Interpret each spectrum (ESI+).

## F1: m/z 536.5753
strong (>30%): 536.5759 [C36H74NO+ precursor]
medium (5-30%): 95.0817 135.1157 [C10H15+] 177.1638 [C13H21+] 239.2370 [C16H31O+] 247.2407 [C18H31+] 257.2502 265.2514 [C18H33O+] 283.2646 284.2937 [C18H38NO+] 503.4869 522.5189
weak (<5%): 256.2631 [C16H34NO+] 340.3549 [C22H46NO+ loss of C14H28]
Best ion formula, uncertain: C36H74NO+. A better scan would help confirm this. Retention 704 s.
Ranked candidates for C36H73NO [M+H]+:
  N-octadecyloctadecanamide, CCCCCCCCCCCCCCCCCCNC(=O)CCCCCCCCCCCCCCCCC (0.28)
  16-methyl-N-(16-methylheptadecyl)heptadecanamide, CC(C)CCCCCCCCCCCCCCCNC(=O)CCCCCCCCCCCCCCC(C)C (0.05)
  3-methyl-2-tetradecylhenicosanamide, CCCCCCCCCCCCCCCCCCC(C)C(CCCCCCCCCCCCCC)C(N)=O (0.03)
  not listed (0.64)

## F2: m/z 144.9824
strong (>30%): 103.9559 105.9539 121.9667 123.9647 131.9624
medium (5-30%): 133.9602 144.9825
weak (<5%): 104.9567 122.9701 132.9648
Reads as inorganic or metal-containing ion. Retention 708 s.

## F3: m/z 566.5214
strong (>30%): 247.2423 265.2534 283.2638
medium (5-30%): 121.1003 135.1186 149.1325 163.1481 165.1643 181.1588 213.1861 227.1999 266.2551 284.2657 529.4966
Best ion formula, uncertain: C36H69O4+. The selected precursor is its M+1 isotope peak. Retention 715 s.

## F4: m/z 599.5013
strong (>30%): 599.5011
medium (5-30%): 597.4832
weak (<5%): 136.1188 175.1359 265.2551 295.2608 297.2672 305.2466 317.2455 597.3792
Likely formula C37H68O4 ([M+Na]+, ion C37H68NaO4+). Retention 722 s.

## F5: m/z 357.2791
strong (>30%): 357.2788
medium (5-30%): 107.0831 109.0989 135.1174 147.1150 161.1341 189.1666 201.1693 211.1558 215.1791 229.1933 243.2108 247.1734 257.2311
Composition C24H37O2+; not identified further. Retention 722 s.

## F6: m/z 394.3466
strong (>30%): 394.3459 [C28H44N+ precursor]
medium (5-30%): 134.0972 [C9H12N+] 322.2497
weak (<5%): 135.1090 323.2599 [C23H33N+•]
Tentatively DODPA, CC(C)(C)CC(C)(C)c1ccc(Nc2ccc(C(C)(C)CC(C)(C)C)cc2)cc1 (C28H43N, [M+H]+). Likely class: Benzene and substituted derivatives. Retention 725 s.
Ranked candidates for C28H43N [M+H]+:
  DODPA, CC(C)(C)CC(C)(C)c1ccc(Nc2ccc(C(C)(C)CC(C)(C)C)cc2)cc1 (0.70)
  CCCCCC(C)(C)c1ccc(Nc2ccc(C(C)(C)CCCCC)cc2)cc1 (0.12)
  CCC(C)(C)C(C)(C)c1ccc(Nc2ccc(C(C)(C)C(C)(C)CC)cc2)cc1 (0.04)
  not listed (0.14)

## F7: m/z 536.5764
strong (>30%): 536.5762 [C36H74NO+ precursor]
medium (5-30%): 284.2939 [C18H38NO+] 285.2964
weak (<5%): 109.1018 [C8H13+] 145.1023 153.1319 157.1248 219.2110 [C16H27+] 237.2205 [C16H29O+] 255.2312 282.2814 283.2572 340.3547
Tentatively N-octadecyloctadecanamide, CCCCCCCCCCCCCCCCCCNC(=O)CCCCCCCCCCCCCCCCC or a related isomer (C36H73NO, [M+H]+). A better scan would help confirm this. Retention 735 s.
Ranked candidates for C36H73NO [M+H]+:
  N-octadecyloctadecanamide, CCCCCCCCCCCCCCCCCCNC(=O)CCCCCCCCCCCCCCCCC (0.51)
  16-methyl-N-(16-methylheptadecyl)heptadecanamide, CC(C)CCCCCCCCCCCCCCCNC(=O)CCCCCCCCCCCCCCC(C)C (0.04)
  not listed (0.45)

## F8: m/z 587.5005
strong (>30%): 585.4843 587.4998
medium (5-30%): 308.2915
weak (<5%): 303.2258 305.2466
Best ion formula, uncertain: C36H68NaO4+. A better scan would help confirm this. Retention 742 s.

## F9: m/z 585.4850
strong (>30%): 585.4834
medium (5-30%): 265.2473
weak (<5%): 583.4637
Composition C36H66NaO4+; not identified further. This ion alone may not settle the call. Retention 743 s.

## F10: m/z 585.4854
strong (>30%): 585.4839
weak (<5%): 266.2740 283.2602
Composition C36H66NaO4+; not identified further. This ion alone may not settle the call. Retention 745 s.

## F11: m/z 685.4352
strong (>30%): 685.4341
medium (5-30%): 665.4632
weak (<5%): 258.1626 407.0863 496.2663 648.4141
Best ion formula, uncertain: C42H63NaO4P+. This ion alone may not settle the call. Retention 746 s.

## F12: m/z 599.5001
strong (>30%): 599.4993 [C37H68NaO4+ precursor]
medium (5-30%): 95.0863 [C7H11+] 109.1013 [C8H13+] 121.1045 135.1159 [C10H15+] 191.1763 247.2388 265.2555 283.2637 [C18H35O2+] 287.2379 [C20H31O+] 297.2807 305.2485 [C20H33O2+]
weak (<5%): 149.1297 298.2822
Likely formula C37H68O4 ([M+Na]+, ion C37H68NaO4+). A better scan would help confirm this. Retention 753 s.
Ranked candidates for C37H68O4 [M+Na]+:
  CCCCCC=CCC=CCCCCCCCC(=O)OC(C)COC(=O)CCCCCCCCCCCCCCC (0.11)
  [(Z)-octadec-9-enoyl]oxymethyl (Z)-octadec-9-enoate, CCCCCCCCC=CCCCCCCCC(=O)OCOC(=O)CCCCCCCC=CCCCCCCCC (0.03)
  3-hexadecanoyloxypropyl (9Z,12Z)-octadeca-9,12-dienoate, CCCCCC=CCC=CCCCCCCCC(=O)OCCCOC(=O)CCCCCCCCCCCCCCC (0.03)
  not listed (0.83)

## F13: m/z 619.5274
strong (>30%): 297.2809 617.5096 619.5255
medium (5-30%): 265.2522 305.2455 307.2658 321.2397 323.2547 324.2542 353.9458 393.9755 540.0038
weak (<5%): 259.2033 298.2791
Best ion formula, uncertain: C39H71O5+. A better scan would help confirm this. Retention 756 s.

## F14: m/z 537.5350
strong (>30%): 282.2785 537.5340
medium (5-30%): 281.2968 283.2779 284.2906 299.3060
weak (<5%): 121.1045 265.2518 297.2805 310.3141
Candidate ion formulas, none certain: C34H69N2O2+ 0.19. Retention 761 s.

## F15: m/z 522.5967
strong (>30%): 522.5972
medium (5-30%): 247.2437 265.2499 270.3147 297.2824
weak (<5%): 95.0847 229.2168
Best ion formula, uncertain: C36H76N+. Retention 802 s.

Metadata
Mass spectrometer: maXis
Study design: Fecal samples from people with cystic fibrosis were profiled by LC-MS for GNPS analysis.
Run type: blank
Title: CF Fecal study
Repository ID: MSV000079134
